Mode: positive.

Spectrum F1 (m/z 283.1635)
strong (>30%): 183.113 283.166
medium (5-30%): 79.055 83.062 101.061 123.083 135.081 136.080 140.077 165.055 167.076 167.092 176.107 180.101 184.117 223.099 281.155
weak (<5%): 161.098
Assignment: Fragments with one fitting formula: 101.061 C5H9O2+, 83.062 C4H7N2+, 79.055 C6H7+. Ranked ion formulas (unconfirmed): C14H23N2O4+ 0.26. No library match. Retention time: 1.2 min.

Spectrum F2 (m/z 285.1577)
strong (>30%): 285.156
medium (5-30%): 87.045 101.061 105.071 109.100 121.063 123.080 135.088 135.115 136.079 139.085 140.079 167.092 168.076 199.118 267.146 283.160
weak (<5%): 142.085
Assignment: Neutral losses: H2O to 267.146. Fragments with one fitting formula: 101.061 C5H9O2+, 87.045 C4H7O2+. No formula scored well. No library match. Retention time: 1.4 min.

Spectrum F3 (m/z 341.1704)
strong (>30%): 205.098 [C11H13N2O2+ (loss of C5H12O4)] 341.171 [C16H25N2O6+ precursor]
medium (5-30%): 110.070 123.056 [C6H7N2O+] 123.080 137.097 [C9H13O+] 160.080 163.119 179.089 181.087 [C10H13O3+ (loss of C6H12N2O3)] 184.073 187.087 [C11H11N2O+ (loss of C5H14O5)] 194.118 [C11H16NO2+ (loss of C5H9NO4)] 195.103 [C11H15O3+ (loss of C5H10N2O3)] 241.118 [C11H17N2O4+ (loss of C5H8O2)] 323.159 [C16H23N2O5+ (loss of H2O)] 339.139 339.173
Assignment: Ion C16H25N2O6+, likely [M+H]+ of C16H24N2O6; structure open. A better scan would help confirm this. (p = 0.84). Retention time: 3.0 min.

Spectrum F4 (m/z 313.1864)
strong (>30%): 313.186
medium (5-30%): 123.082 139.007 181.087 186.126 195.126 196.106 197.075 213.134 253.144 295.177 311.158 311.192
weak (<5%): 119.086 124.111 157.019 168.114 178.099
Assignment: Neutral losses: H2O to 295.177. No formula scored well. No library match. Retention time: 3.0 min.

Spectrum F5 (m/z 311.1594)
strong (>30%): 193.097 [C10H13N2O2+ (loss of C5H10O3)] 311.160 [C15H23N2O5+ precursor]
medium (5-30%): 111.057 [C5H7N2O+] 112.040 [C5H6NO2+ (loss of C10H17NO3)] 209.129 [C11H17N2O2+ (loss of C4H6O3)] 211.107 [C10H15N2O3+ (loss of C5H8O2)] 293.149 [C15H21N2O4+ (loss of H2O)] 309.175
weak (<5%): 101.061 [C5H9O2+] 149.071 [C8H9N2O+ (loss of C7H14O4)] 175.088 [C10H11N2O+ (loss of C5H12O4)] 176.058 194.100 212.112 240.113 249.147 251.125 [C14H19O4+ (loss of CH4N2O)] 253.139
Assignment: Tentative composition C15H23N2O5+. (p = 0.59). Retention time: 3.1 min.

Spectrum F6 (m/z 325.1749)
strong (>30%): 225.124 [C11H17N2O3+ (loss of C5H8O2)] 325.175 [C16H25N2O5+ precursor]
medium (5-30%): 84.080 [C5H10N+] 95.087 [C7H11+] 123.079 139.007 139.077 [C8H11O2+ (loss of C8H14N2O3)] 159.114 [C7H15N2O2+ (loss of C9H10O3)] 177.088 [C6H13N2O4+ (loss of C10H12O)] 179.103 [C6H15N2O4+ (loss of C10H10O)] 180.103 [C10H14NO2+ (loss of C6H11NO3)] 207.113 [C11H15N2O2+ (loss of C5H10O3)] 209.078 [C11H13O4+ (loss of C5H12N2O)] 267.117 307.166 [C16H23N2O4+ (loss of H2O)] 308.170 323.149 323.204
Assignment: Tentative composition C16H25N2O5+. A better scan would help confirm this. (p = 0.90). Retention time: 3.3 min.

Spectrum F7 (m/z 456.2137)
strong (>30%): 269.130 298.108 [C17H16NO4+ (loss of C7H14N2O2)] 315.134 [C17H19N2O4+ (loss of C7H11NO2)] 316.137
medium (5-30%): 86.097 [C5H12N+] 119.071 [C5H11O3+] 252.101 [C16H14NO2+] 253.110 254.122 255.119 267.122 [C14H19O5+ (loss of C10H11N3O)] 270.130 322.180 [C21H24NO2+ (loss of C3H6N2O4)] 382.220 383.200 [C22H27N2O4+ (loss of C2H3NO2)] 428.218 [C23H30N3O5+ (loss of CO)] 429.217 453.228
Assignment: [M+H]+ of C24H29N3O6; a weak lead is Renieramide, CC(C)CC1NC(=O)C(N)Cc2ccc(O)c(c2)Oc2ccc(cc2)CC(C(=O)O)NC1=O or something close to it. (p = 0.51). Retention time: 3.4 min.
Chance of each structure for C24H29N3O6 [M+H]+: Renieramide, CC(C)CC1NC(=O)C(N)Cc2ccc(O)c(c2)Oc2ccc(cc2)CC(C(=O)O)NC1=O 35%; CCC(C)C1NC(=O)C(N)Cc2ccc(O)c(c2)Oc2ccc(cc2)CC(C(=O)O)NC1=O (in silico) 7%; something else 58%

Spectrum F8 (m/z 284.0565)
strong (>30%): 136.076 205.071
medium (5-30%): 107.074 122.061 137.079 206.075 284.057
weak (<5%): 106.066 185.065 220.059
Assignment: Tentatively Cc1c(OCC(F)(F)F)ccnc1CS(C)(=O)=O (C10H12F3NO3S, [M+H]+). Class: Pyridines and derivatives. (p = 0.53). Retention time: 3.6 min.
Chance of each structure for C10H12F3NO3S [M+H]+: Cc1c(OCC(F)(F)F)ccnc1CS(C)(=O)=O 53%; Cc1c(OCC(F)(F)F)ccnc1CS(=O)CO 8%; something else 39%

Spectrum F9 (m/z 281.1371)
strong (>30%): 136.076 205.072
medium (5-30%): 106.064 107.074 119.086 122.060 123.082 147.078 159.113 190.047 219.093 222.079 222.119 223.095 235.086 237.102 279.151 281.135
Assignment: No formula scored well. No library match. Retention time: 3.6 min.

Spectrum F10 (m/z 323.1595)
strong (>30%): 136.076 [C8H10NO+ (loss of C8H13NO4)] 164.071 [C9H10NO2+ (loss of C7H13NO3)]
medium (5-30%): 124.076 [C7H10NO+ (loss of C9H13NO4)] 165.074 182.082 [C9H12NO3+ (loss of C7H11NO2)]
Assignment: Tentative composition C16H23N2O5+. (p = 0.51). Retention time: 3.7 min.

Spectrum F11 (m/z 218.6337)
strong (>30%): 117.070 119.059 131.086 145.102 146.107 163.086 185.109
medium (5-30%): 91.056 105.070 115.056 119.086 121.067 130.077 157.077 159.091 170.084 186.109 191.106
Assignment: No formula scored well. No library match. Retention time: 3.7 min.

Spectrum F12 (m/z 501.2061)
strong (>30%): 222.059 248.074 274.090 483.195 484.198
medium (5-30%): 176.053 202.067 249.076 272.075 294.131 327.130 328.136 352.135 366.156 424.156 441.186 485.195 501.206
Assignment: Neutral losses: H2O to 483.195, C2H4O2 to 441.186. Ranked ion formulas (unconfirmed): C26H33N2O6S+ 0.13. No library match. Retention time: 3.8 min.

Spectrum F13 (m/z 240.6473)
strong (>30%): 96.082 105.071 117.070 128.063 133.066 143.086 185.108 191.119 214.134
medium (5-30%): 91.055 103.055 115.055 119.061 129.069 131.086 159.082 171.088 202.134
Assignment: No formula scored well. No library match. Retention time: 3.9 min.

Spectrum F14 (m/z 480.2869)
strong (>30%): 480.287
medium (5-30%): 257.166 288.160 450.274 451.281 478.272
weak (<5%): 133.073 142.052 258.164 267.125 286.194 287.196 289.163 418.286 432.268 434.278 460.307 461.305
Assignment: Neutral losses: CH2O to 450.274. Ranked ion formulas (unconfirmed): C25H42N3O4S+ 0.12. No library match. Retention time: 3.9 min.

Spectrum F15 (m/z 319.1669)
strong (>30%): 246.138 257.166 [C16H21N2O+ (loss of CH2O3)] 301.156 [C17H21N2O3+ (loss of H2O)]
medium (5-30%): 124.076 [C7H10NO+ (loss of C10H13NO3)] 136.077 [C8H10NO+ (loss of C9H13NO3)] 150.093 [C9H12NO+ (loss of C8H11NO3)] 152.072 [C8H10NO2+ (loss of C9H13NO2)] 164.073 196.096 [C10H14NO3+ (loss of C7H9NO)] 213.104 [C13H13N2O+ (loss of C4H10O3)] 214.123 [C14H16NO+ (loss of C3H7NO3)] 227.119 [C14H15N2O+ (loss of C3H8O3)] 228.130 231.114 [C13H15N2O2+ (loss of C4H8O2)] 247.144 256.137 258.172 283.147
Assignment: Ion C17H23N2O4+, likely [M+H]+ of C17H22N2O4; structure open. (p = 0.70). Retention time: 4.0 min.

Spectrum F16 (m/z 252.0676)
strong (>30%): 106.066 136.077 [C8H10NO+ (loss of C2H3F3S)] 204.065 205.071 252.068 [C10H13F3NOS+ precursor]
medium (5-30%): 79.055 107.074 120.083 [C5H11FNO+ (loss of C5H2F2S)] 122.061 [C7H8NO+ (loss of C3H5F3S)] 123.041 123.080 137.075 [C9H10F+ (loss of CH3F2NOS)] 185.065 222.076
weak (<5%): 131.085 136.052 138.967 153.055 [C6H11F2S+ (loss of C4H2FNO)]
Assignment: Tentative composition C10H13F3NOS+. (p = 0.69). Retention time: 4.0 min.
Chance of each structure for C10H12F3NOS [M+H]+: CSCc1nccc(OCC(F)(F)F)c1C 22%; something else 78%

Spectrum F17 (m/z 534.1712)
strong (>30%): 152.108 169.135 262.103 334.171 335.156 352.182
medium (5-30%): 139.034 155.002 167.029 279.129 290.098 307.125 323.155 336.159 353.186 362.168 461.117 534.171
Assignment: Fragments with one fitting formula: 169.135 C9H17N2O+. No formula scored well. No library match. Retention time: 4.0 min.

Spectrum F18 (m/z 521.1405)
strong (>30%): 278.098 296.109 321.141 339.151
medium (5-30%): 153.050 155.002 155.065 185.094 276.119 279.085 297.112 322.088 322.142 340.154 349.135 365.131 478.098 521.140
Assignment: Ranked ion formulas (unconfirmed): C23H25N2O12+ 0.19. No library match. Retention time: 4.1 min.

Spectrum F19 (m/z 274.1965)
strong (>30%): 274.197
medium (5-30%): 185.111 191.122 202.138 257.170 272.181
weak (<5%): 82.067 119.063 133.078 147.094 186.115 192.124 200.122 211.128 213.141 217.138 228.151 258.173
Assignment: Neutral losses: NH3 to 257.170. Ranked ion formulas (unconfirmed): C13H28N3OS+ 0.43. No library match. Retention time: 4.5 min.

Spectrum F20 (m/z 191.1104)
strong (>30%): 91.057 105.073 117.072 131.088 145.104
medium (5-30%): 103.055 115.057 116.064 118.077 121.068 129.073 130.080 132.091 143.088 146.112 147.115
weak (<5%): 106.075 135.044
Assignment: Neutral losses: CH2O2 to 145.104. Ranked ion formulas (unconfirmed): C9H19O2S+ 0.77. If right, neutral C9H18O2S, [M+H]+. Assuming C9H19O2S+: peaks explained: 145.104 C8H17S+, 143.088 C8H15S+, 131.088 C7H15S+, 129.073 C7H13S+, 121.068 C5H13OS+, 117.072 C6H13S+, 115.057 C6H11S+, 105.073 C5H13S+, 91.057 C4H11S+. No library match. Retention time: 4.5 min.

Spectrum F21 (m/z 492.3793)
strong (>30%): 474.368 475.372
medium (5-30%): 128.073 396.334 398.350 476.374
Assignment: Neutral losses: H2O to 474.368. Ranked ion formulas (unconfirmed): C28H50N3O4+ 0.55. If right, neutral C28H49N3O4, [M+H]+. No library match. Retention time: 4.6 min.

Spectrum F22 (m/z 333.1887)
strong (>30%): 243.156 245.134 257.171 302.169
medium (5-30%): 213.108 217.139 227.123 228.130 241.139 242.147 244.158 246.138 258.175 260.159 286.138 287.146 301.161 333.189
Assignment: Neutral losses: CH4O to 301.161, C2H6O to 287.146. No formula scored well. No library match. Retention time: 4.7 min.

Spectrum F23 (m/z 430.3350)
strong (>30%): 430.335 [C27H44NO3+ precursor]
medium (5-30%): 128.072 [C6H10NO2+]
weak (<5%): 100.077 [C5H10NO+] 129.075 140.108 [C8H14NO+] 147.118 [C11H15+] 156.104 161.134 [C12H17+] 162.137 255.212 [C19H27+ (loss of C8H17NO3)] 273.222 [C19H29O+ (loss of C8H15NO2)] 274.229 412.322 [C27H42NO2+ (loss of H2O)]
Assignment: Ion C27H44NO3+, likely [M+H]+ of C27H43NO3; structure open. (p = 0.87). Retention time: 4.8 min.

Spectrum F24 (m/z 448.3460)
strong (>30%): 430.335 [C27H44NO3+ (loss of H2O)] 431.338
medium (5-30%): 128.072 [C6H10NO2+]
weak (<5%): 432.341
Assignment: Ion formula C27H46NO4+; adduct and structure open. Class: Steroids and steroid derivatives. A better scan would help confirm this. (p = 0.91). Retention time: 4.8 min.

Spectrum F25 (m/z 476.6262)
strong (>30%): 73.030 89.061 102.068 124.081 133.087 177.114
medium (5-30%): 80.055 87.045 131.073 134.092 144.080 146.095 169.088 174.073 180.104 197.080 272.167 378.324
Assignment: Fragments with one fitting formula: 89.061 C4H9O2+, 87.045 C4H7O2+, 73.030 C3H5O2+. Possible markers: 89.061 (polyethylene glycol unit). No formula scored well. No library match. Retention time: 4.8 min.

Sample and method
Source given for the study: Homo sapiens
Instrument: maXis
Run details: extract: ethanol; method: C18 RP-UHPLC, positive polarity, Bruker maXis Impact
Study: CIAO C18-LC-MS/MS Positive Polarity
Accession: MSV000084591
